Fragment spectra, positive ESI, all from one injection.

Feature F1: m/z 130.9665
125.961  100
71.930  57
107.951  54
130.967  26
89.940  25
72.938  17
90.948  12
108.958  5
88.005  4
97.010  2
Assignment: Reads as inorganic or metal-containing ion. Confidence 0.80. RT = 6.9 min

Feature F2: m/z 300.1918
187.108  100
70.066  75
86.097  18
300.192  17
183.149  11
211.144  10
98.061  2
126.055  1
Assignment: Likely formula C14H25N3O4 ([M+H]+, ion C14H26N3O4+). Class: Carboxylic acids and derivatives. Confidence 1.00. RT = 6.7 min.
Ranked candidates for C14H25N3O4 [M+H]+: Ile-Pro-Ala, CCC(C)C(N)C(=O)N1CCCC1C(=O)NC(C)C(=O)O, p=0.16; Leu-Pro-Ala, CC(C)CC(N)C(=O)N1CCCC1C(=O)NC(C)C(=O)O, p=0.11; other, p=0.73
Peak formulas, by exact mass: m/z 70.066 C4H8N+; m/z 86.097 C5H12N+; m/z 183.149 C10H19N2O+ (loss of C4H7NO3); m/z 187.108 C8H15N2O3+ (loss of C6H11NO); m/z 211.144 C11H19N2O2+ (loss of C3H7NO2); m/z 300.192 C14H26N3O4+ precursor

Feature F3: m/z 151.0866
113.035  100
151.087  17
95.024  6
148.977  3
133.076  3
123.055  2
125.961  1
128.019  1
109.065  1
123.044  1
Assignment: The ion is C8H11N2O+. Much of the strong signal is not assigned to this ion. RT = 6.5 min

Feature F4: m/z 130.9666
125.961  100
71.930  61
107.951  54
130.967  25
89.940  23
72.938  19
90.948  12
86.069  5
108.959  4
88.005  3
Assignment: Reads as inorganic or metal-containing ion. Confidence 0.80. RT = 6.5 min

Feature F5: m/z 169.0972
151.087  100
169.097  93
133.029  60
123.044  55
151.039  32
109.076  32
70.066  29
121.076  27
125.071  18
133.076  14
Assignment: Likely formula C8H12N2O2 ([M+H]+, ion C8H13N2O2+). Confidence 0.81. RT = 7.0 min.
Peak formulas, by exact mass: m/z 70.066 C4H8N+ (loss of C4H5NO2); m/z 109.076 C6H9N2+ (loss of C2H4O2); m/z 121.076 C7H9N2+ (loss of CH4O2); m/z 123.044 C7H7O2+ (loss of CH6N2); m/z 125.071 C6H9N2O+ (loss of C2H4O); m/z 133.076 C8H9N2+ (loss of 2 H2O); m/z 151.087 C8H11N2O+ (loss of H2O); m/z 169.097 C8H13N2O2+ precursor

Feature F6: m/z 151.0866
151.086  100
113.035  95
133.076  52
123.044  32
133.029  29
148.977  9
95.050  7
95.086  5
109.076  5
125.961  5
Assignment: The ion is C8H11N2O+. RT = 6.9 min

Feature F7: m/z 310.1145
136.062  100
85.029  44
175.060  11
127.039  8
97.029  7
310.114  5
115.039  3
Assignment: Tentatively CC(=O)OC1C(CO)OC(n2cnc3c(N)ncnc32)C1O or a related isomer (C12H15N5O5, [M+H]+). Class: Purine nucleosides. Confidence 0.51. RT = 6.9 min.
Ranked candidates for C12H15N5O5 [M+H]+: CC(=O)OC1C(O)C(CO)OC1n1cnc2c(N)ncnc21, p=0.24; CC(=O)OC1C(CO)OC(n2cnc3c(N)ncnc32)C1O, p=0.16; other, p=0.60
Peak formulas, by exact mass: m/z 85.029 C4H5O2+; m/z 97.029 C5H5O2+; m/z 127.039 C6H7O3+ (loss of C6H9N5O2); m/z 136.062 C5H6N5+ (loss of C7H10O5); m/z 175.060 C7H11O5+ (loss of C5H5N5); m/z 310.114 C12H16N5O5+ precursor

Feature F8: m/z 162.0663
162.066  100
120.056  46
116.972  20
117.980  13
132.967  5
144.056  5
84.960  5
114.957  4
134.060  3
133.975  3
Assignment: Likely formula C8H7N3O ([M+H]+, ion C8H8N3O+). Confidence 0.87. RT = 6.7 min.
Peak formulas, by exact mass: m/z 120.056 C6H6N3+ (loss of C2H2O); m/z 144.056 C8H6N3+ (loss of H2O); m/z 162.066 C8H8N3O+ precursor

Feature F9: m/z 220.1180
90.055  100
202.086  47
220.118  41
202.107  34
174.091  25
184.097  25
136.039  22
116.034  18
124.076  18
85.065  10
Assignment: Tentatively pantothenic acid, CC(C)(CO)C(O)C(=O)NCCC(=O)O or a related isomer (C9H17NO5, [M+H]+). Confidence 0.61. RT = 6.7 min.
Ranked candidates for C9H17NO5 [M+H]+: pantothenic acid, CC(C)(CO)C(O)C(=O)NCCC(=O)O, p=0.25; other, p=0.75
Peak formulas, by exact mass: m/z 85.065 C5H9O+ (loss of C4H9NO4); m/z 90.055 C3H8NO2+ (loss of C6H10O3); m/z 116.034 C4H6NO3+ (loss of C5H12O2); m/z 124.076 C7H10NO+ (loss of C2H8O4); m/z 136.039 C7H6NO2+ (loss of C2H12O3); m/z 184.097 C9H14NO3+ (loss of 2 H2O); m/z 202.107 C9H16NO4+ (loss of H2O); m/z 220.118 C9H18NO5+ precursor

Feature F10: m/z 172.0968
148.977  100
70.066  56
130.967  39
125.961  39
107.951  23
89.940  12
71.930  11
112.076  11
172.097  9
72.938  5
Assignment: Likely formula C8H13NO3 ([M+H]+, ion C8H14NO3+). Much of the strong signal is not assigned to this ion. RT = 6.6 min

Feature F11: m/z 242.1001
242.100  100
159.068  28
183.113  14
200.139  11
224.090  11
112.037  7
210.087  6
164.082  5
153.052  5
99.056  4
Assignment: The ion is C9H17NNaO5+. This ion alone may not settle the call. RT = 6.9 min

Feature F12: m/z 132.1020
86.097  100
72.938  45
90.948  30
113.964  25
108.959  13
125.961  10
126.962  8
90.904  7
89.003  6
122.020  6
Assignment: Likely formula C6H13NO2 ([M+H]+, ion C6H14NO2+). Much of the strong signal is not assigned to this ion. RT = 6.7 min

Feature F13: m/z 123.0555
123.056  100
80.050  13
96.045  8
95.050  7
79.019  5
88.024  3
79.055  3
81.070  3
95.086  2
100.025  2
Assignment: [M+H]+ of C6H6N2O, probably Nicotinamide, NC(=O)c1cccnc1. Class: Pyridines and derivatives. Confidence 0.83. RT = 6.7 min.
Ranked candidates for C6H6N2O [M+H]+: Nicotinamide, NC(=O)c1cccnc1, p=0.83; other, p=0.17
Peak formulas, by exact mass: m/z 79.019 C5H3O+ (loss of CH4N2); m/z 80.050 C5H6N+ (loss of HNCO); m/z 96.045 C5H6NO+ (loss of HCN); m/z 123.056 C6H7N2O+ precursor

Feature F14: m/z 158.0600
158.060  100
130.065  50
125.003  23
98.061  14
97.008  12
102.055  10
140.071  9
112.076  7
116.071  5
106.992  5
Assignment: Ion formula probably C10H8NO+. RT = 6.5 min

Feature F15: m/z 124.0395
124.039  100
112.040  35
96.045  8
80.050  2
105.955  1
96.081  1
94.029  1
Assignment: Likely formula C6H5NO2 ([M+H]+, ion C6H6NO2+). Confidence 0.77. RT = 6.7 min.
Peak formulas, by exact mass: m/z 80.050 C5H6N+ (loss of CO2); m/z 96.045 C5H6NO+ (loss of CO); m/z 124.039 C6H6NO2+ precursor

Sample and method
MS platform: Q Exactive
Medium: modified maltose-yeast extract-malt extract agar
Run type: medium control
Study: Metabolomics of plant pathogen Streptomyces sp. 11-1-2
